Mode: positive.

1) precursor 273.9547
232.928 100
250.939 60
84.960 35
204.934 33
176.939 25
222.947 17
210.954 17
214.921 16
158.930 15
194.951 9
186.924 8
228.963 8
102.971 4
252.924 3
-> Likely inorganic or metal-containing ion. Observed at 0.6 min.

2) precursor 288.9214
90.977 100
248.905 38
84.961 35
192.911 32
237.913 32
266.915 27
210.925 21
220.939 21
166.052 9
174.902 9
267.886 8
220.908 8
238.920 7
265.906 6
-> Likely inorganic or metal-containing ion. Observed at 1.0 min.

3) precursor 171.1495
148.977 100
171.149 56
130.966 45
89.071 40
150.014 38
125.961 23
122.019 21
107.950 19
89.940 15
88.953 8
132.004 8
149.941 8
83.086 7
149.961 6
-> Best ion formula, uncertain: C9H19N2O+. This spectrum alone may not be enough to confirm it. Some main peaks are unassigned, so the spectrum may be mixed. Observed at 0.6 min.

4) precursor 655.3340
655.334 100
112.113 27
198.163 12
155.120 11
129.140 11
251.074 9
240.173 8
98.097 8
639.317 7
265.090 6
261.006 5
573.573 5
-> The ion is C34H47N4O9+. A better scan would help confirm this. Observed at 0.5 min.

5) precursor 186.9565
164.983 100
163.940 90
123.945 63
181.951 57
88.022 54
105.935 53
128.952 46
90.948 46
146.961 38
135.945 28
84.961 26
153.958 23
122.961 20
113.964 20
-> Likely inorganic or metal-containing ion. Observed at 0.6 min.

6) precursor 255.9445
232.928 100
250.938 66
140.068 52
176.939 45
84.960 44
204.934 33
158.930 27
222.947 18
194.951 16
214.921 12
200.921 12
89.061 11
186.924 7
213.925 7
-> Likely inorganic or metal-containing ion. Observed at 0.9 min.

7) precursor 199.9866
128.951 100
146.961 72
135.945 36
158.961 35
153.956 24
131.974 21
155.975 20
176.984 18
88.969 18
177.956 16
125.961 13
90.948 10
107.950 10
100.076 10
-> Likely inorganic or metal-containing ion. Observed at 0.5 min.

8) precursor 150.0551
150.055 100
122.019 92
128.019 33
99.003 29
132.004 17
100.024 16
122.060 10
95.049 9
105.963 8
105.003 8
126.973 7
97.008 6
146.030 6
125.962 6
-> Mass differences fit CO to 122.060. The ion is C8H8NO2+. A better scan would help confirm this. Observed at 0.6 min.

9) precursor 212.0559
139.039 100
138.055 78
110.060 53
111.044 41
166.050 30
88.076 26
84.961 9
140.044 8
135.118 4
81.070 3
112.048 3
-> Mass differences fit CH2O2 to 166.050, C2H2O3 to 138.055. Likely DIMBOA, COc1ccc2c(c1)OC(O)C(=O)N2O (C9H9NO5, [M+H]+). Observed at 0.7 min.
Possible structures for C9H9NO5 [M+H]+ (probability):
  DIMBOA, COc1ccc2c(c1)OC(O)C(=O)N2O (73%)
  2,5-dihydroxy-7-methoxy-4H-1,4-benzoxazin-3-one, COc1cc(O)c2c(c1)OC(O)C(=O)N2 (3%)
  other (24%)

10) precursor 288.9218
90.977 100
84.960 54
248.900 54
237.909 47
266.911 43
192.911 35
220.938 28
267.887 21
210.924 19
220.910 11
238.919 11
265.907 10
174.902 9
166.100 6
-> Likely inorganic or metal-containing ion. Observed at 0.6 min.

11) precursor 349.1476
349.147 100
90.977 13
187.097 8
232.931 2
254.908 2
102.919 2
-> Best ion formula, uncertain: C13H26NaO9+. A better scan would help confirm this. Observed at 0.7 min.

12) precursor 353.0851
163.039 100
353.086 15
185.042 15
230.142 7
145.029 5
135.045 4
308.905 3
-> [M+Na]+ of C14H18O9; probably Vanillic acid 4-beta-d-glucoside, COc1cc(C(=O)O)ccc1OC1OC(CO)C(O)C(O)C1O or a near isomer. Observed at 1.1 min.
Possible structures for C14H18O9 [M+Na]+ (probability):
  Vanillic acid 4-beta-d-glucoside, COc1cc(C(=O)O)ccc1OC1OC(CO)C(O)C(O)C1O (10%)
  other (90%)

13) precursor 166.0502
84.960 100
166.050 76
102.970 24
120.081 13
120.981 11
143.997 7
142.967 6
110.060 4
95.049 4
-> Likely calcium adduct ion: CaC2H12N3O3+. Observed at 0.6 min.

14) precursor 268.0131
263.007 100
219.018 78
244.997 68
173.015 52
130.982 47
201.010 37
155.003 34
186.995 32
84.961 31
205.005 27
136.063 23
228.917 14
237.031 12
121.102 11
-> Likely calcium adduct ion: CaC10H9N2O3Na+. Observed at 0.7 min.

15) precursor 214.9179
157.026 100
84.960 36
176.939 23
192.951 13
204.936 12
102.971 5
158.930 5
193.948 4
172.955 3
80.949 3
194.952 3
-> Likely inorganic or metal-containing ion. Observed at 1.0 min.

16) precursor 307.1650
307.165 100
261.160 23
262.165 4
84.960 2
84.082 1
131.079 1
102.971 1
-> Mass differences fit CH2O2 to 261.160. Best ion formula, uncertain: C16H23N2O4+. A better scan would help confirm this. Observed at 0.8 min.

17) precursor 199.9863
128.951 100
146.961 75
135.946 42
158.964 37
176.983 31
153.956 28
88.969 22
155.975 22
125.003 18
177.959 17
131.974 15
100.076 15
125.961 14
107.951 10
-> Likely inorganic or metal-containing ion. Observed at 1.0 min.

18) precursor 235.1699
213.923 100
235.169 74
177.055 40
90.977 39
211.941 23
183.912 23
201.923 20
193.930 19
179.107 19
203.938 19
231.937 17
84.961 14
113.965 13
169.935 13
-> Mass differences fit C4H8 to 179.107. Best ion formula, uncertain: C15H23O2+. A better scan would help confirm this. Some main peaks are unassigned, so the spectrum may be mixed. Observed at 0.5 min.

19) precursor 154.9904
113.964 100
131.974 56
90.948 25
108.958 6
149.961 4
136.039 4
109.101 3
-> Likely inorganic or metal-containing ion. Observed at 0.5 min.

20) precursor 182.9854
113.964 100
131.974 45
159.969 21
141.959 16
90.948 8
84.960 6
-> Likely inorganic or metal-containing ion. Observed at 0.5 min.

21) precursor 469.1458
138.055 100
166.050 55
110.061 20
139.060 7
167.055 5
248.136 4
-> Likely metal adduct ion. Observed at 1.0 min.

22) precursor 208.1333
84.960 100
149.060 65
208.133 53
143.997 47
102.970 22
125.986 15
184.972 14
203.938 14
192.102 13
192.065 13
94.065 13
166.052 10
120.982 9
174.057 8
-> Mass differences fit C3H9N to 149.060. Best ion formula, uncertain: C12H18NO2+. Some main peaks are unassigned, so the spectrum may be mixed. Observed at 0.5 min.

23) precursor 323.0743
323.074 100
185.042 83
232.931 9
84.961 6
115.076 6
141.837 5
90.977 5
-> Best ion formula, uncertain: C13H16NaO8+. Observed at 0.8 min.
Possible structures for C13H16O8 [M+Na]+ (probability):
  1-(4-Hydroxybenzoyl)glucose, O=C(OC1OC(CO)C(O)C(O)C1O)c1ccc(O)cc1 (8%)
  Benzoic acid + 1O, O-Hex, O=C(O)c1ccccc1OC1OC(CO)C(O)C(O)C1O (8%)
  O=C(O)c1cccc(OC2OC(CO)C(O)C(O)C2O)c1 (6%)
  glucosyl salicylate, O=C(OC1OC(CO)C(O)C(O)C1O)c1ccccc1O (5%)
  O=C(O)c1ccccc1OC1(O)COC(CO)C(O)C1O (3%)
  other (70%)

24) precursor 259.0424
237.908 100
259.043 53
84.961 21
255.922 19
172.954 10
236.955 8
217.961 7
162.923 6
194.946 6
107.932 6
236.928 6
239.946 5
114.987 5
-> Likely inorganic or metal-containing ion. Observed at 0.6 min.

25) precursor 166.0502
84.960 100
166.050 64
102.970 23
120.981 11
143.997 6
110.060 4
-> Likely calcium adduct ion: CaC2H12N3O3+. Observed at 1.0 min.

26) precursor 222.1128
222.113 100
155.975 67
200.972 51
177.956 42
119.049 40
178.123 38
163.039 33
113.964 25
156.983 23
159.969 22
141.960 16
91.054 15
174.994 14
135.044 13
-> Mass differences fit CO2 to 178.123, C3H9N to 163.039. The ion is C12H16NO3+. Some main peaks are unassigned, so the spectrum may be mixed. Observed at 0.5 min.

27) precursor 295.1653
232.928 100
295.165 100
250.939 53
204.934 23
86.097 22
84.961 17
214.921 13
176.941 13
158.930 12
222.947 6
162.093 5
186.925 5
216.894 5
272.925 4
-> Best ion formula, uncertain: C15H23N2O4+. A better scan would help confirm this. Some main peaks are unassigned, so the spectrum may be mixed. Observed at 0.8 min.

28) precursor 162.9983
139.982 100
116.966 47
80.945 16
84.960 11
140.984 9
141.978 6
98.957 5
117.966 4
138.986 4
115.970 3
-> Likely inorganic or metal-containing ion. Observed at 0.5 min.

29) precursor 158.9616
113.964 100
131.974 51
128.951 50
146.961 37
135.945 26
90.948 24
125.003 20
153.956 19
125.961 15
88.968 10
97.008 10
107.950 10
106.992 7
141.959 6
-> Likely inorganic or metal-containing ion. Observed at 0.5 min.

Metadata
Organism or sample type: Zea mays with Bacillus subtilis
Instrument: Q-Exactive
Preparation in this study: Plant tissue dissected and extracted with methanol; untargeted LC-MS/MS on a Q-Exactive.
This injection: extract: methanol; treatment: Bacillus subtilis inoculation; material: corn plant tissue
Project: Corn-Bacillus Interaction V
Accession: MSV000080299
